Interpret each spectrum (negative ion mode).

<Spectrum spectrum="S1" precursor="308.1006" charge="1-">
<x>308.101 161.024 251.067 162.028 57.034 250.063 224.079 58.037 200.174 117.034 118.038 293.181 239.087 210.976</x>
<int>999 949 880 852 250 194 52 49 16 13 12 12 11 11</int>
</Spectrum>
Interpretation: Ion formula C19H15O4-; adduct and structure open. The selected precursor is its M+1 isotope peak. Elutes at 230 s.

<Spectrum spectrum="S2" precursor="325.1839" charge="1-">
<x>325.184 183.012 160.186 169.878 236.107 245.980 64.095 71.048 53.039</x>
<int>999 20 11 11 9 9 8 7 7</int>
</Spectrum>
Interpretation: Ion formula C18H29O3S-; adduct and structure open. A better scan would help confirm this. Elutes at 231 s.

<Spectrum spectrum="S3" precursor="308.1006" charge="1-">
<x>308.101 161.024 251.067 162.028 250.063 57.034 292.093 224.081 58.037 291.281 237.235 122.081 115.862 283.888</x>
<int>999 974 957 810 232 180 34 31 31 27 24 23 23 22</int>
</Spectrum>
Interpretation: Ion formula C19H15O4-; adduct and structure open. The selected precursor is its M+1 isotope peak. Elutes at 237 s.

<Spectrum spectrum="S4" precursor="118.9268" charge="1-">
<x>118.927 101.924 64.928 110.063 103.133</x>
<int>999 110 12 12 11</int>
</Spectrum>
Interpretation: Reads as inorganic or metal-containing ion. Elutes at 238 s.

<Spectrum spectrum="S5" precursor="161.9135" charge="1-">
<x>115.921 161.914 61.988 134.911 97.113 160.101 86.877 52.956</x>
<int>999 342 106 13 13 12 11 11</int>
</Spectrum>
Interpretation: Reads as inorganic or metal-containing ion. Elutes at 241 s.

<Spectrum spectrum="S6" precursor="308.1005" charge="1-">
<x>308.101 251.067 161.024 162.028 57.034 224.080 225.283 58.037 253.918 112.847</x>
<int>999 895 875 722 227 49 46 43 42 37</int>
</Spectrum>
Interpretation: Ion formula C19H15O4-; adduct and structure open. The selected precursor is its M+1 isotope peak. Elutes at 245 s.

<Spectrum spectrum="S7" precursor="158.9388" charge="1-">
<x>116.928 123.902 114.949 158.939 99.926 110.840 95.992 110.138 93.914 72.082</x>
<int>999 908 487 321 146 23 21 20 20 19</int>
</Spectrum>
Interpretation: Reads as inorganic or metal-containing ion. Elutes at 254 s.

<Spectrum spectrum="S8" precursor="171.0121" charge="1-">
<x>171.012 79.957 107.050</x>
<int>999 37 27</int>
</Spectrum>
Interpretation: Likely p-Toluenesulfonic acid, Cc1ccc(S(=O)(=O)O)cc1 (C7H8O3S, [M-H]-). Elutes at 289 s.
Assigned peaks: 107.050 C7H7O- (loss of O2S); 171.012 C7H7O3S- (precursor)
Possible structures for C7H8O3S [M-H]- (probability): p-Toluenesulfonic acid, Cc1ccc(S(=O)(=O)O)cc1, p=0.88; 2-Methylbenzenesulfonic acid, Cc1ccccc1S(=O)(=O)O, p=0.05; something else, p=0.07

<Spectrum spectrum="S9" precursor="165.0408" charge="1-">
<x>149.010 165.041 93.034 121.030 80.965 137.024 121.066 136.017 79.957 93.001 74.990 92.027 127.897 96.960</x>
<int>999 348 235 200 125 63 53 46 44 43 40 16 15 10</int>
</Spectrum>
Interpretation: No annotation. Elutes at 295 s.

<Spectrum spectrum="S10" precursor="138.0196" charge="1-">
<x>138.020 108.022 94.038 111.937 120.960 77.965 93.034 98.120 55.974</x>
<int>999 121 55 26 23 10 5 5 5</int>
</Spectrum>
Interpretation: C6H4NO3-; most likely C6H5NO3 as [M-H]-. No structure assigned. Elutes at 295 s.

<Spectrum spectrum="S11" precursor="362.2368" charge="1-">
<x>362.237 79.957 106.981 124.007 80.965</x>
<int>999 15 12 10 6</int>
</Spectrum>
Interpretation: Likely Tau-C16:0, CCCCCCCCCCCCCCCC(=O)NCCS(=O)(=O)O or a close isomer (C18H37NO4S, [M-H]-). Elutes at 295 s.
Assigned peaks: 80.965 HO3S-; 106.981 C2H3O3S-; 124.007 C2H6NO3S-; 362.237 C18H36NO4S- (precursor)
Possible structures for C18H37NO4S [M-H]- (probability): Tau-C16:0, CCCCCCCCCCCCCCCC(=O)NCCS(=O)(=O)O, p=0.81; something else, p=0.19

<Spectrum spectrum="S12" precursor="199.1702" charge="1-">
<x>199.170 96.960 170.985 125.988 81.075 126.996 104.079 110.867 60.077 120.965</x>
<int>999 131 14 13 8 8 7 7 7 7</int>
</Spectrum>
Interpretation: Best ion formula, uncertain: C12H23O2-. Elutes at 300 s.

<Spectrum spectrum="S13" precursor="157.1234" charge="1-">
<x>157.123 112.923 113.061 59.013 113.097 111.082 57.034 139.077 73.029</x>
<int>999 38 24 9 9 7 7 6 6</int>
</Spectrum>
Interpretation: C9H17O2-; most likely C9H18O2 as [M-H]-. No structure assigned. Class: Fatty Acyls. Elutes at 323 s.
Assigned peaks: 57.034 C3H5O- (loss of C6H12O); 59.013 C2H3O2- (loss of C7H14); 73.029 C3H5O2- (loss of C6H12); 111.082 C7H11O- (loss of C2H6O); 113.061 C6H9O2- (loss of C3H8); 113.097 C7H13O- (loss of C2H4O); 157.123 C9H17O2- (precursor)
Possible structures for C9H18O2 [M-H]- (probability): Heptyl acetate, CCCCCCCOC(C)=O, p=0.06; 3,4,5-trimethylhexanoic acid, CC(C)C(C)C(C)CC(=O)O, p=0.05; 4-methyl-3-propan-2-ylpentanoic acid, CC(C)C(CC(=O)O)C(C)C, p=0.05; Perlargonic acid, CCCCCCCCC(=O)O, p=0.04; something else, p=0.80

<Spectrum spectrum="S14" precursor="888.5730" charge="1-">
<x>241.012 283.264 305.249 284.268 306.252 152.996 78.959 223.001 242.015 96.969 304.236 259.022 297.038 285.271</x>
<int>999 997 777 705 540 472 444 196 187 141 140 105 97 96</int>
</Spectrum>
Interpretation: Likely the lipid PI 38:3 (C47H85O13P, [M-H]-). The selected precursor is its M+1 isotope peak. Elutes at 329 s.

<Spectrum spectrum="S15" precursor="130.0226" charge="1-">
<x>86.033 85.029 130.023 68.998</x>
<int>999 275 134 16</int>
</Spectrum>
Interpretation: Ion formula C5H5O4-; adduct and structure open. The selected precursor is its M+1 isotope peak. Elutes at 330 s.

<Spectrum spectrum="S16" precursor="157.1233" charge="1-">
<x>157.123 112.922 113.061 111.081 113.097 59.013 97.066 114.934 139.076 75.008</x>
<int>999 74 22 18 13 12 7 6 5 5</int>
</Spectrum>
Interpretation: C9H17O2-; most likely C9H18O2 as [M-H]-. No structure assigned. Elutes at 331 s.

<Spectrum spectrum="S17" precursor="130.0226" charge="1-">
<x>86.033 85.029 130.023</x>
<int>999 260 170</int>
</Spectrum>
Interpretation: Ion formula C5H5O4-; adduct and structure open. The selected precursor is its M+1 isotope peak. Elutes at 337 s.

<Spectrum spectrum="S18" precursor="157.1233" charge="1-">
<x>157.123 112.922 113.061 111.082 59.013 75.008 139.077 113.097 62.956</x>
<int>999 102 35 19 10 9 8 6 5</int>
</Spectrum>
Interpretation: C9H17O2-; most likely C9H18O2 as [M-H]-. No structure assigned. Elutes at 338 s.

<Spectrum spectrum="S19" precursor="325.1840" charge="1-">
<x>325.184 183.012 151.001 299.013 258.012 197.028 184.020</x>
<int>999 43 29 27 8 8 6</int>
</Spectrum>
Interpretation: Best ion formula, uncertain: C18H29O3S-. This spectrum alone may not be enough to confirm it. Elutes at 342 s.

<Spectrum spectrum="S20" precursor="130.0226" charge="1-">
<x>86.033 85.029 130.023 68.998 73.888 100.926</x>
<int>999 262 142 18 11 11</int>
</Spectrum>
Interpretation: Ion formula C5H5O4-; adduct and structure open. The selected precursor is its M+1 isotope peak. Elutes at 345 s.

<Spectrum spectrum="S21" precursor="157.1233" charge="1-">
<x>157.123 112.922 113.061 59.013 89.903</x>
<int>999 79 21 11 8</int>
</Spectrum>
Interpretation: Best ion formula, uncertain: C9H17O2-. Elutes at 345 s.

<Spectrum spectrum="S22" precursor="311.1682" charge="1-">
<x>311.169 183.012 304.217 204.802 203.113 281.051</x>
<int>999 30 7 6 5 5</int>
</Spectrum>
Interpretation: Best ion formula, uncertain: C17H27O3S-. Elutes at 350 s.
Assigned peaks: 183.012 C8H7O3S- (loss of C9H20); 311.169 C17H27O3S- (precursor)
Possible structures for C17H28O3S [M-H]- (probability): 4-undecylbenzenesulfonic acid, CCCCCCCCCCCc1ccc(S(=O)(=O)O)cc1, p=0.12; 4-undecan-3-ylbenzenesulfonic acid, CCCCCCCCC(CC)c1ccc(S(=O)(=O)O)cc1, p=0.05; something else, p=0.83

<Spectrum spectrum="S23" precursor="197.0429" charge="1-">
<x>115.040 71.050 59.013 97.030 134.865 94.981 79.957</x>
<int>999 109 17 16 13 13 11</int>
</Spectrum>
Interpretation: Reads as magnesium adduct ion (MgC9H10O2Na-). Elutes at 355 s.

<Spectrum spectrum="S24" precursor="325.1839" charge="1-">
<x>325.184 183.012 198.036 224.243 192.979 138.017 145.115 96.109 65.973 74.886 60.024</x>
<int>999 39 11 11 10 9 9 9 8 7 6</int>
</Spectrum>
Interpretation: Best ion formula, uncertain: C18H29O3S-. Elutes at 357 s.

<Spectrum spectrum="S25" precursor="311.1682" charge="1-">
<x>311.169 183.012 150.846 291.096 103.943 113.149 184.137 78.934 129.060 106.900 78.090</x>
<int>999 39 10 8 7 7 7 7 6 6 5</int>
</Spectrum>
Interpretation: Best ion formula, uncertain: C17H27O3S-. Elutes at 357 s.

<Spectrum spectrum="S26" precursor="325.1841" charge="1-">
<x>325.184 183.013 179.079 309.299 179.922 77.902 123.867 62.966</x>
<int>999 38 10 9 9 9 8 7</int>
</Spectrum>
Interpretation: C18H29O3S-; most likely C18H30O3S as [M-H]-. No structure assigned. Elutes at 365 s.

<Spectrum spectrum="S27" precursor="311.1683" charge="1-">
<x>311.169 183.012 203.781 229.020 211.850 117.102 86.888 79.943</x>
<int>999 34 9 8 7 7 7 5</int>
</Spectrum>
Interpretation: Best ion formula, uncertain: C17H27O3S-. Elutes at 366 s.

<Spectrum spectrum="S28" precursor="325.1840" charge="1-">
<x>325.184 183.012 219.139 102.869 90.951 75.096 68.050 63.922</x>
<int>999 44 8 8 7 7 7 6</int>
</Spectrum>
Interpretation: C18H29O3S-; most likely C18H30O3S as [M-H]-. No structure assigned. Elutes at 372 s.
Assigned peaks: 183.012 C8H7O3S- (loss of C10H22); 219.139 C14H19O2- (loss of C4H10OS); 325.184 C18H29O3S- (precursor)
Possible structures for C18H30O3S [M-H]- (probability): 2-dodecylbenzenesulfonic acid, CCCCCCCCCCCCc1ccccc1S(=O)(=O)O, p=0.28; 4-dodecan-3-ylbenzenesulfonic acid, CCCCCCCCCC(CC)c1ccc(S(=O)(=O)O)cc1, p=0.05; Dodecylbenzenesulfonic acid, CCCCCCCCCCCCc1ccc(S(=O)(=O)O)cc1, p=0.05; something else, p=0.62

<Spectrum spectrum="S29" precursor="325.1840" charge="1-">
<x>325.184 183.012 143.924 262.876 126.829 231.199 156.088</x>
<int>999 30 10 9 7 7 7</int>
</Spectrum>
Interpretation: Best ion formula, uncertain: C18H29O3S-. A better scan would help confirm this. Elutes at 380 s.

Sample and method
Organism: Mus musculus
Mass spectrometer: Thermo Exactive Plus Orbitrap
Sample metadata: material: bone marrow-derived macrophages; genotype: wild type; time: 9 h; treatment: cystine starvation plus LPS; method: HILIC, negative mode; chromatography: HILIC; XBridge BEH Amide (150 x 2.1mm, 2.5um)
Study: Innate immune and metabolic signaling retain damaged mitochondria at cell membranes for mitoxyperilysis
